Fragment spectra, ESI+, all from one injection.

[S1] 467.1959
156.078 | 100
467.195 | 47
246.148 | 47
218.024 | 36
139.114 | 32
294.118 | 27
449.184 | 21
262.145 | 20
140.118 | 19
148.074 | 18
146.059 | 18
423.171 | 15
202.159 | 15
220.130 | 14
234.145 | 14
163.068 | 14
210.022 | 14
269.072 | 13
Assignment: Precursor loses H2O to 449.184. tR 5.5 min.

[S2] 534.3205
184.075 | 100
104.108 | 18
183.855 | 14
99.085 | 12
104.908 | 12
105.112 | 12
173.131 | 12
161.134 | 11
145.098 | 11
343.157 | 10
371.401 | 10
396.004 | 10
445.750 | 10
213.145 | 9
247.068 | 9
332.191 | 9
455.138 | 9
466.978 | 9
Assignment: Best ion formula, uncertain: C26H49NO8P+. (p = 0.59). tR 5.5 min.
Peaks:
- m/z 104.108 C5H14NO+
- m/z 161.134 C12H17+
- m/z 173.131 C13H17+

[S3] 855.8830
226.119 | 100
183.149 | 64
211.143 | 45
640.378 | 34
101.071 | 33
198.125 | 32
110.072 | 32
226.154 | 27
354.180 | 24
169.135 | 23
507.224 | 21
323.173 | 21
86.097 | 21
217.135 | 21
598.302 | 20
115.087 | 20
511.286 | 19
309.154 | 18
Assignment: Small ions: 115.087 C5H11N2O+, 101.071 C4H9N2O+, 86.097 C5H12N+. Possible markers: 86.097 (leucine or isoleucine immonium). tR 5.5 min.

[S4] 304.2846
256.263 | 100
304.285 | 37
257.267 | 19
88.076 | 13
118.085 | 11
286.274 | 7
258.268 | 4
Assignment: [M+H]+ of C17H37NO3; a weak lead is N,N-bis(2-hydroxyethyl)tridecan-1-amine oxide, CCCCCCCCCCCCC[N+]([O-])(CCO)CCO or something close to it. Likely class: Organonitrogen compounds. (p = 0.64). tR 5.6 min.
Candidates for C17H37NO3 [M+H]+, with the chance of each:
- N,N-bis(2-hydroxyethyl)tridecan-1-amine oxide, CCCCCCCCCCCCC[N+]([O-])(CCO)CCO (0.64)
- none of these (0.36)
Peaks:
- m/z 88.076 C4H10NO+
- m/z 118.085 C5H12NO2+
- m/z 256.263 C16H34NO+ (CH4O2 lost)
- m/z 286.274 C17H36NO2+ (H2O lost)
- m/z 304.285 precursor

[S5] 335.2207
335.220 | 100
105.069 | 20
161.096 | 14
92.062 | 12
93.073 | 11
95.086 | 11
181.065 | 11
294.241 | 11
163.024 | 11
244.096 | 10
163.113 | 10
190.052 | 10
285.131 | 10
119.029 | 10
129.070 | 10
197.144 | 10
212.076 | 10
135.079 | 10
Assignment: Best ion formula, uncertain: C18H32NaO4+. This spectrum alone may not be enough to confirm it. tR 5.9 min.

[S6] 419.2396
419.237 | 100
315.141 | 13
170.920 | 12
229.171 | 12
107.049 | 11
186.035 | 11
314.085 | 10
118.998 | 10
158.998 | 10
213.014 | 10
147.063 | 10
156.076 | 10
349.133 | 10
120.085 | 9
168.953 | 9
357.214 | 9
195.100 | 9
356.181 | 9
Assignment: Ion formula C22H36NaO6+; adduct and structure open. This ion alone may not settle the call. tR 5.6 min.

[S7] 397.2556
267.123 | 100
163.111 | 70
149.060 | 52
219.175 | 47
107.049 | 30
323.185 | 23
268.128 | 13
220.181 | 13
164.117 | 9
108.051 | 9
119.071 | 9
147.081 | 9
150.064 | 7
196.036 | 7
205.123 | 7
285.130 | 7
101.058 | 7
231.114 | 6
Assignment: [M+H]+ of C22H36O6; best candidate, uncertain: CC(C)(C)c1cc(CCC(=O)OCC(CO)(CO)CO)cc(C(C)(C)C)c1O. (p = 0.65). tR 5.6 min.
Candidates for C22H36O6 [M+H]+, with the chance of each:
- CC(C)(C)c1cc(CCC(=O)OCC(CO)(CO)CO)cc(C(C)(C)C)c1O (0.65)
- CC(C)(C)c1cc(CCC(=O)C(O)C(CO)(CO)CO)cc(C(C)(C)C)c1O (0.03)
- none of these (0.32)
Peaks:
- m/z 101.058 C5H9O2+
- m/z 107.049 C7H7O+
- m/z 119.071 C5H11O3+
- m/z 147.081 C10H11O+
- m/z 149.060 C9H9O2+
- m/z 163.111 C11H15O+
- m/z 205.123 C13H17O2+
- m/z 219.175 C15H23O+
- m/z 267.123 C14H19O5+
- m/z 323.185 C18H27O5+ (C4H10O lost)

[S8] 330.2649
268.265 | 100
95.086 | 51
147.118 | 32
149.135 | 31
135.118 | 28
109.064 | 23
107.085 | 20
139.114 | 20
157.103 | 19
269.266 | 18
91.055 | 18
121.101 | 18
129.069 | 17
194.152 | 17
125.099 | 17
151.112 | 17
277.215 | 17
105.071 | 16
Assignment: Best ion formula, uncertain: C18H36NO4+. (p = 0.55). tR 5.9 min.
Peaks:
- m/z 91.055 C7H7+
- m/z 95.086 C7H11+
- m/z 105.071 C8H9+
- m/z 107.085 C8H11+
- m/z 109.064 C7H9O+
- m/z 121.101 C9H13+
- m/z 129.069 C10H9+
- m/z 135.118 C10H15+
- m/z 147.118 C11H15+
- m/z 151.112 C10H15O+
- m/z 157.103 C12H13+
- m/z 268.265 C17H34NO+ (CH2O3 lost)
- m/z 277.215 C18H29O2+ (2 H2O + NH3 lost)

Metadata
Sample origin: Homo sapiens
Instrument: maXis
Method: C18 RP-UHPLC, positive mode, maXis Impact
Material: breast milk
Extract: 50% methanol
Title: Breast Milk metabolomics - Solvent Screen - take 2
